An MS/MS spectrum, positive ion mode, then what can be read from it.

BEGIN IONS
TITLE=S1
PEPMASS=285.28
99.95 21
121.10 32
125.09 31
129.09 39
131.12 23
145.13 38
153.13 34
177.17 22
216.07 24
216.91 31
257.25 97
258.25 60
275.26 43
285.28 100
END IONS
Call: Ion formula probably C18H37O2+. Likely class: Fatty Acyls. Eluted at 546 s.
Chance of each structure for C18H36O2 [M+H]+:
19% stearic acid, CCCCCCCCCCCCCCCCCC(=O)O
7% ethyl hexadecanoate, CCCCCCCCCCCCCCCC(=O)OCC
3% decyl octanoate, CCCCCCCCCCOC(=O)CCCCCCC
71% something else

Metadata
Organism or sample type: Homo sapiens
Mass spectrometer: maXis
Preparation in this study: Skin swabs extracted in 50% ethanol, analysed by LC-MS/MS on a Bruker maXis qTOF.
Material: facial skin swab
Time: day 1
Study: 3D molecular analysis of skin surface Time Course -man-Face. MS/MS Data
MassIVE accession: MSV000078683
